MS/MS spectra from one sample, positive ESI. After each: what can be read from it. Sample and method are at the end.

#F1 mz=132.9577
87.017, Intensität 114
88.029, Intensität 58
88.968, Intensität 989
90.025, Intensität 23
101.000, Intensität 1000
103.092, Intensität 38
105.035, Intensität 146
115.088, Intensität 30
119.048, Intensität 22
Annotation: Reads as inorganic or metal-containing ion. A better scan would help confirm this. Observed at 850 s.

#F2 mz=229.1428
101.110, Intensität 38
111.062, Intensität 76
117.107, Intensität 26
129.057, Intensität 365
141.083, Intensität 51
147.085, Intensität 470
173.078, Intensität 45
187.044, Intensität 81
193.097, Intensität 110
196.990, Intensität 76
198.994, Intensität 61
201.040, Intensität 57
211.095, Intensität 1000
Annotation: Ion formula probably C12H21O4+. A better scan would help confirm this. Much of the strong signal is not assigned to this ion. Observed at 850 s.

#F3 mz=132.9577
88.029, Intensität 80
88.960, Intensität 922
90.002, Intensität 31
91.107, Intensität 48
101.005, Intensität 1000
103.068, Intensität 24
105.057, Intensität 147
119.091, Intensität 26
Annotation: Reads as inorganic or metal-containing ion. A better scan would help confirm this. Observed at 849 s.

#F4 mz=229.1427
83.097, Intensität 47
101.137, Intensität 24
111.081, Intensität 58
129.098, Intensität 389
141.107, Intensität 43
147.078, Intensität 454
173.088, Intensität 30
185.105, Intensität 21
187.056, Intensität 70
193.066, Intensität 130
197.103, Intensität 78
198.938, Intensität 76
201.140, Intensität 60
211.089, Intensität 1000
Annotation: Ion formula probably C12H21O4+. A better scan would help confirm this. Much of the strong signal is not assigned to this ion. Observed at 851 s.

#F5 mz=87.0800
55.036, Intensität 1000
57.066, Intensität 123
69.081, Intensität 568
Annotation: Ion formula probably C5H11O+. A better scan would help confirm this. Much of the strong signal is not assigned to this ion. Observed at 851 s.

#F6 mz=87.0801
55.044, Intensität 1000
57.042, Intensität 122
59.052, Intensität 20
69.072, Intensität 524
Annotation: The ion is C5H11O+. A better scan would help confirm this. Much of the strong signal is not assigned to this ion. Observed at 850 s.

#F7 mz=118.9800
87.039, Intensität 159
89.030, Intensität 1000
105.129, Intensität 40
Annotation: Reads as inorganic or metal-containing ion. A better scan would help confirm this. Observed at 850 s.

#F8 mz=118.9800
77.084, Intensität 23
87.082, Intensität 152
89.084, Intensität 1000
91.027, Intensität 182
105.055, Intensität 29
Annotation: Reads as inorganic or metal-containing ion. A better scan would help confirm this. Observed at 851 s.

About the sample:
Species: Homo sapiens
MS platform: LTQ Orbitrap Velos (Thermo Scientific)
Material: maternal plasma
Dataset: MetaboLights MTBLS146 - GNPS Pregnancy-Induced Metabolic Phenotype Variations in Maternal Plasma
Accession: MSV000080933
